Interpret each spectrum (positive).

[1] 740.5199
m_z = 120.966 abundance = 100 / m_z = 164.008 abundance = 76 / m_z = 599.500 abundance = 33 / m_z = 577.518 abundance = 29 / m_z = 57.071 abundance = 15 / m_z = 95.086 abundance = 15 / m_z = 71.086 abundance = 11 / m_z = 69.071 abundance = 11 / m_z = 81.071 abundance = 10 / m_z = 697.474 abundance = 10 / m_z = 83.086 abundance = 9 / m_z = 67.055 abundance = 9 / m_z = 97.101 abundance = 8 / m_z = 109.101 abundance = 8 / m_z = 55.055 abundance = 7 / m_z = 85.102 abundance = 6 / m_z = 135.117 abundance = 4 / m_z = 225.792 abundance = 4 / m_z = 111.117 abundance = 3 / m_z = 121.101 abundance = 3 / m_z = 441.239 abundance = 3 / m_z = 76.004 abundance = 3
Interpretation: Tentative composition C39H76NNaO8P+. Class: Glycerophospholipids. It comes off at 14.4 min.
Fragment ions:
577.518 C35H70NaO4+
164.008 C2H8NNaO4P+
135.117 C10H15+
109.101 C8H13+
97.101 C7H13+
95.086 C7H11+
85.102 C6H13+
83.086 C6H11+
81.071 C6H9+
71.086 C5H11+
69.071 C5H9+
67.055 C5H7+
57.071 C4H9+
55.055 C4H7+

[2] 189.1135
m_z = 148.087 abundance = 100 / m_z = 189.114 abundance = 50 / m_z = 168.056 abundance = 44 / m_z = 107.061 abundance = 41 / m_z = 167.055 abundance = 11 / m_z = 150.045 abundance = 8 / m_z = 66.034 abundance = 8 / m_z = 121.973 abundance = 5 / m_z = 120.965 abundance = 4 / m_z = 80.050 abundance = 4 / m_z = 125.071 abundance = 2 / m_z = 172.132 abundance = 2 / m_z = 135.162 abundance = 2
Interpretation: The ion is C10H13N4+. A better scan would help confirm this. It comes off at 14.5 min.
Fragment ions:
189.114 C10H13N4+ precursor
148.087 C8H10N3+ loss of C2H3N
107.061 C6H7N2+ loss of C4H6N2
66.034 C4H4N+

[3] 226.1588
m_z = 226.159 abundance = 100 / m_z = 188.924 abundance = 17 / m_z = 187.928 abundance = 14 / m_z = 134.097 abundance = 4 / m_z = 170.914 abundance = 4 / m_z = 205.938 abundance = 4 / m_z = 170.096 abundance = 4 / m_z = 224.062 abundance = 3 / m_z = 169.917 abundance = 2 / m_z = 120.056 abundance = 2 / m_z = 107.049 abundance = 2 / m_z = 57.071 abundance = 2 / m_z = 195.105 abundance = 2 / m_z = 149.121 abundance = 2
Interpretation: Tentative composition C16H20N+. The call may need more than this one scan. It comes off at 14.6 min.

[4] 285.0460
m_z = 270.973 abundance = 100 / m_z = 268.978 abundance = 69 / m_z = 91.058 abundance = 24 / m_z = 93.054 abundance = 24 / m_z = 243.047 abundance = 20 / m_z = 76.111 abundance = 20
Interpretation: Likely inorganic or metal-containing ion. It comes off at 16.8 min.

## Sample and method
Organism or sample type: Escherichia coli
Instrument: Q Exactive HF
Preparation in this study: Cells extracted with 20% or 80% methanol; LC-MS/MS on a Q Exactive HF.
Study design: Native and non-targeted metabolomics of cell extracts from Synechococcus elongatus PCC 7942 and Escherichia coli, wild type versus a deletion of the cutA gene, extracted with 20% or 80% methanol. Media (BG11, LB) are included as controls.
Sample metadata: genotype: cutA deletion; extract: 20% methanol
Title: Native metabolomics with CutA (E.coli) and cell extracts
